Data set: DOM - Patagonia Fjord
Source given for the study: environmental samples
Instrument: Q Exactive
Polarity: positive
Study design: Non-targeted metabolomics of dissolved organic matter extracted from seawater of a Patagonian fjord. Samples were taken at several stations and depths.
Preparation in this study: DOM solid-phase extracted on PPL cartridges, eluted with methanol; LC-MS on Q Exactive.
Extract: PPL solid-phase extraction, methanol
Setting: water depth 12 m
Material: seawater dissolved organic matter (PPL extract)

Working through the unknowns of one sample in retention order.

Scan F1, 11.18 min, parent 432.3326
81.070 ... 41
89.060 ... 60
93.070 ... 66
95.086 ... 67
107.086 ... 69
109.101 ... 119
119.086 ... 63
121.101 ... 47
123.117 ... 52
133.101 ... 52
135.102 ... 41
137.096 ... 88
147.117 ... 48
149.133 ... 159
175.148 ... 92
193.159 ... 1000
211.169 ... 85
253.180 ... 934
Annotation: Ranked ion formulas (unconfirmed): C23H46NO6+ 0.64. Assuming C23H46NO6+: main product ions: 211.169 C13H23O2+, 193.159 C13H21O+, 175.148 C13H19+, 149.133 C11H17+, 147.117 C11H15+, 137.096 C9H13O+, 135.102 C6H15O3+, 123.117 C9H15+, 119.086 C9H11+, 109.101 C8H13+, 107.086 C8H11+, 95.086 C7H11+, 93.070 C7H9+, 81.070 C6H9+. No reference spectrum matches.

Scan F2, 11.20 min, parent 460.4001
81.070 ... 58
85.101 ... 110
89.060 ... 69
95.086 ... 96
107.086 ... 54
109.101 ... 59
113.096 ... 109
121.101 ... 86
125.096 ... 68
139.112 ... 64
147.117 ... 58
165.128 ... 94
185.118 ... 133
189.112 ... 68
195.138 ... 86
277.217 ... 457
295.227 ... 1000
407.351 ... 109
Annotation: Fragments with one fitting formula: 165.128 C11H17O+, 147.117 C11H15+, 139.112 C9H15O+, 125.096 C8H13O+, 113.096 C7H13O+, 109.101 C8H13+, 107.086 C8H11+, 95.086 C7H11+, 89.060 C4H9O2+, 85.101 C6H13+, 81.070 C6H9+. Ranked ion formulas (unconfirmed): C26H54NO5+ 0.22. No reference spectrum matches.

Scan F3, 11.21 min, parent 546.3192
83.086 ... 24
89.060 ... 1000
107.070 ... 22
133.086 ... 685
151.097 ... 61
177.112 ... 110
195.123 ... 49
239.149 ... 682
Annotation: Ranked ion formulas (unconfirmed): C27H49NO8P+ 0.56. The first would be C27H48NO8P as [M+H]+. Assuming C27H49NO8P+: main product ions: 195.123 C8H19O5+, 151.097 C6H15O4+. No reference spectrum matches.

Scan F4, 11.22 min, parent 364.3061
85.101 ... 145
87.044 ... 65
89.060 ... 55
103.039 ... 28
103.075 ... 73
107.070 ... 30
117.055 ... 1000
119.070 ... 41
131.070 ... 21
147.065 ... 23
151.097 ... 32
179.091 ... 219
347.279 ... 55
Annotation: [M+NH4]+ of C19H38O5; a weak lead is methyl 2-[2-(2-dodecoxyethoxy)ethoxy]acetate, CCCCCCCCCCCCOCCOCCOCC(=O)OC or something close to it. (p = 0.55).
Chance of each structure for C19H38O5 [M+NH4]+: methyl 2-[2-(2-dodecoxyethoxy)ethoxy]acetate, CCCCCCCCCCCCOCCOCCOCC(=O)OC (0.55) | something else (0.45)
Peak assignments: 85.101 = C6H13+ | 87.044 = C4H7O2+ | 103.075 = C5H11O2+ | 117.055 = C5H9O3+ | 119.070 = C5H11O3+ | 179.091 = C7H15O5+ | 347.279 = C19H39O5+

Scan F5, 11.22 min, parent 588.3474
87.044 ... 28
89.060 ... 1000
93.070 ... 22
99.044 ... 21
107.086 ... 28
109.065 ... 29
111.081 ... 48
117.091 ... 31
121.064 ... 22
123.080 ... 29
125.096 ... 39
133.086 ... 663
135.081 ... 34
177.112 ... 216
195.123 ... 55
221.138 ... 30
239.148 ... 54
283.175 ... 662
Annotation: Fragments with one fitting formula: 89.060 C4H9O2+. Formula: undetermined. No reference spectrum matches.

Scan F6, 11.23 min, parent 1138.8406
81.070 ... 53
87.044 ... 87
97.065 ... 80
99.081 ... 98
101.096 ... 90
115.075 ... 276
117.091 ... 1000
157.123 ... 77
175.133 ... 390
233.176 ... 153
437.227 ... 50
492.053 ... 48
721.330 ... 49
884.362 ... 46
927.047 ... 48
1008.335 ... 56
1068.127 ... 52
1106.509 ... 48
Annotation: [M+NH4]+ of C57H116O20; best candidate, uncertain: CC(O)COC(C)COC(C)COC(C)COC(C)COC(C)COC(C)COC(C)COC(C)COC(C)COC(C)COC(C)COC(C)COC(C)COC(C)COC(C)COC(C)COC(C)COC(C)CO. (p = 0.60).
Chance of each structure for C57H116O20 [M+NH4]+: CC(O)COC(C)COC(C)COC(C)COC(C)COC(C)COC(C)COC(C)COC(C)COC(C)COC(C)COC(C)COC(C)COC(C)COC(C)COC(C)COC(C)COC(C)COC(C)CO (0.60) | something else (0.40)
Peak assignments: 81.070 = C6H9+ | 87.044 = C4H7O2+ | 97.065 = C6H9O+ | 99.081 = C6H11O+ | 101.096 = C6H13O+ | 115.075 = C6H11O2+ | 117.091 = C6H13O2+ | 157.123 = C9H17O2+ | 175.133 = C9H19O3+ | 233.176 = C12H25O4+ | 437.227 = C34H29+

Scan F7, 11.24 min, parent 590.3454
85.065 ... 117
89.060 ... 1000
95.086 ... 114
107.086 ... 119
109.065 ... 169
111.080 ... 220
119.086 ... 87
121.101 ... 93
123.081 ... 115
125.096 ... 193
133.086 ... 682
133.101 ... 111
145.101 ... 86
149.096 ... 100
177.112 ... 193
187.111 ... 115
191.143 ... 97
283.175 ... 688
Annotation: Ranked ion formulas (unconfirmed): C29H53NO9P+ 0.63. The first would be C29H52NO9P as [M+H]+. Assuming C29H53NO9P+: main product ions: 191.143 C13H19O+, 187.111 C13H15O+, 177.112 C8H17O4+, 145.101 C11H13+, 125.096 C8H13O+, 119.086 C9H11+, 111.080 C7H11O+, 109.065 C7H9O+, 107.086 C8H11+, 95.086 C7H11+, 89.060 C4H9O2+, 85.065 C5H9O+. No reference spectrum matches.

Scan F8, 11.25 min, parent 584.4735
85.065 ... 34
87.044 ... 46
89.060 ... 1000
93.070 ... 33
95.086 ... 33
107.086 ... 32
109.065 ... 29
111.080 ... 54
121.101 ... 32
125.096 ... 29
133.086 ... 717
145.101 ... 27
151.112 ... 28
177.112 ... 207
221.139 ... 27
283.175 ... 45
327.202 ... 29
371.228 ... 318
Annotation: [M+NH4]+ of C30H62O9; a weak lead is CCCCCCCCCCCCCCOCCOCCOCCOCCOCCOCCOCCOCCO or something close to it. Likely class: Organooxygen compounds. (p = 0.57).
Chance of each structure for C30H62O9 [M+NH4]+: CCCCCCCCCCCCCCOCCOCCOCCOCCOCCOCCOCCOCCO (0.57) | something else (0.43)
Peak assignments: 87.044 = C4H7O2+ | 89.060 = C4H9O2+ | 111.080 = C7H11O+ | 177.112 = C8H17O4+ | 283.175 = C12H27O7+ | 371.228 = C16H35O9+

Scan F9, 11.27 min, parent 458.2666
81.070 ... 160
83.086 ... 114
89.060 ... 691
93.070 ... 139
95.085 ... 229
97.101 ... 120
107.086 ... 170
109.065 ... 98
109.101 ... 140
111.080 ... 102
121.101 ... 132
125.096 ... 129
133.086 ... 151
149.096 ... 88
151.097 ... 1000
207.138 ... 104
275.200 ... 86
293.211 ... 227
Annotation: Fragments with one fitting formula: 151.097 C6H15O4+, 125.096 C8H13O+, 111.080 C7H11O+, 109.101 C8H13+, 109.065 C7H9O+, 107.086 C8H11+, 97.101 C7H13+, 95.085 C7H11+, 93.070 C7H9+, 89.060 C4H9O2+, 83.086 C6H11+, 81.070 C6H9+. Ranked ion formulas (unconfirmed): C23H41NO6P+ 0.48. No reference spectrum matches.

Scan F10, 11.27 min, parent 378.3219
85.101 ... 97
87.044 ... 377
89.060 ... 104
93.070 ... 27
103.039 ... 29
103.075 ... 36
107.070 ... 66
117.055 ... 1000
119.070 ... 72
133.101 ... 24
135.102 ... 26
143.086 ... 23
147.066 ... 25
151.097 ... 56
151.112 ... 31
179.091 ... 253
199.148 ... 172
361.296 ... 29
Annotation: [M+NH4]+ of C20H40O5; a weak lead is methyl 2-[2-(2-tridecoxyethoxy)ethoxy]acetate, CCCCCCCCCCCCCOCCOCCOCC(=O)OC or something close to it. (p = 0.53).
Chance of each structure for C20H40O5 [M+NH4]+: methyl 2-[2-(2-tridecoxyethoxy)ethoxy]acetate, CCCCCCCCCCCCCOCCOCCOCC(=O)OC (0.53) | something else (0.47)
Peak assignments: 85.101 = C6H13+ | 87.044 = C4H7O2+ | 107.070 = C4H11O3+ | 117.055 = C5H9O3+ | 119.070 = C5H11O3+ | 151.097 = C6H15O4+ | 179.091 = C7H15O5+ | 199.148 = C15H19+

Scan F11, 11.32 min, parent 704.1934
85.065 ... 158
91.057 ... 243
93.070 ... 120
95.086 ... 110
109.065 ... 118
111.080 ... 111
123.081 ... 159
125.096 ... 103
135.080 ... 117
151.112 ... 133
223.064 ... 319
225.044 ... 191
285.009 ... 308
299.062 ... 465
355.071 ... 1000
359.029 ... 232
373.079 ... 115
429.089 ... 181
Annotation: Likely siloxane background ion. This scan alone may not settle the call. (p = 0.93)

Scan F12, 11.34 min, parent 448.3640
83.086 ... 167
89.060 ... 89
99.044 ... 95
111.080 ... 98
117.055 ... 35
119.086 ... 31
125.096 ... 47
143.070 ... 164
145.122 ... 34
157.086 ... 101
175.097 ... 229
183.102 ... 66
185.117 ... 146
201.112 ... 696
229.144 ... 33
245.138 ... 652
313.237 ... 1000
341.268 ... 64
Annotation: Best ion formula, uncertain: C24H50NO6+. This scan alone may not settle the call. (p = 0.72).
Peak assignments: 83.086 = C6H11+ | 99.044 = C5H7O2+ | 111.080 = C7H11O+ | 125.096 = C8H13O+ | 143.070 = C7H11O3+ | 157.086 = C8H13O3+ | 175.097 = C8H15O4+ | 183.102 = C10H15O3+ | 185.117 = C10H17O3+ | 201.112 = C10H17O4+ | 245.138 = C12H21O5+

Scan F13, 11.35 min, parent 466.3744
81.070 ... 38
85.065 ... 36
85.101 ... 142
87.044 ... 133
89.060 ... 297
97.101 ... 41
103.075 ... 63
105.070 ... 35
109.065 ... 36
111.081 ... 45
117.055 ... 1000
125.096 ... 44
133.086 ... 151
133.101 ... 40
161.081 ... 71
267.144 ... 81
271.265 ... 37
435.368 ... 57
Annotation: [M+NH4]+ of C24H48O7; a weak lead is CCCCCCCCCCCCCOCCOCCOCCOCCOCC(=O)OC or something close to it. (p = 0.51).
Chance of each structure for C24H48O7 [M+NH4]+: CCCCCCCCCCCCCOCCOCCOCCOCCOCC(=O)OC (0.29) | something else (0.71)
Peak assignments: 85.101 = C6H13+ | 87.044 = C4H7O2+ | 97.101 = C7H13+ | 103.075 = C5H11O2+ | 111.081 = C7H11O+ | 117.055 = C5H9O3+ | 125.096 = C8H13O+ | 161.081 = C7H13O4+ | 267.144 = C11H23O7+

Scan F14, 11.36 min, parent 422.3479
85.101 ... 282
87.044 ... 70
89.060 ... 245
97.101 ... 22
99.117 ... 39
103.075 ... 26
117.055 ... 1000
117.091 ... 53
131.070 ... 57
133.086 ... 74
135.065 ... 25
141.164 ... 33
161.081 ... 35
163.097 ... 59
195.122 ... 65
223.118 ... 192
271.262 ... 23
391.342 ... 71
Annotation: [M+NH4]+ of C22H44O6; a weak lead is methyl 2-[2-[2-(2-tridecoxyethoxy)ethoxy]ethoxy]acetate, CCCCCCCCCCCCCOCCOCCOCCOCC(=O)OC or something close to it. Likely class: Carboxylic acids and derivatives. (p = 0.60).
Chance of each structure for C22H44O6 [M+NH4]+: methyl 2-[2-[2-(2-tridecoxyethoxy)ethoxy]ethoxy]acetate, CCCCCCCCCCCCCOCCOCCOCCOCC(=O)OC (0.60) | something else (0.40)
Peak assignments: 85.101 = C6H13+ | 87.044 = C4H7O2+ | 117.055 = C5H9O3+ | 117.091 = C6H13O2+ | 131.070 = C6H11O3+ | 163.097 = C7H15O4+ | 195.122 = C8H19O5+ | 223.118 = C9H19O6+

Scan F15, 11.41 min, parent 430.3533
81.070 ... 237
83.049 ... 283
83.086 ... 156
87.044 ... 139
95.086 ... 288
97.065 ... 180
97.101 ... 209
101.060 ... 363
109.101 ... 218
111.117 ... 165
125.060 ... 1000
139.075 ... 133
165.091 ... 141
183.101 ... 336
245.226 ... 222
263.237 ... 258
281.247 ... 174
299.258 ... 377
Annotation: Best ion formula, uncertain: C24H48NO5+. This ion alone may not settle the call. (p = 0.62).
Peak assignments: 81.070 = C6H9+ | 83.049 = C5H7O+ | 83.086 = C6H11+ | 87.044 = C4H7O2+ | 95.086 = C7H11+ | 97.065 = C6H9O+ | 97.101 = C7H13+ | 101.060 = C5H9O2+ | 109.101 = C8H13+ | 111.117 = C8H15+ | 125.060 = C7H9O2+ | 139.075 = C8H11O2+ | 165.091 = C10H13O2+ | 183.101 = C10H15O3+ | 281.247 = C18H33O2+ | 299.258 = C18H35O3+
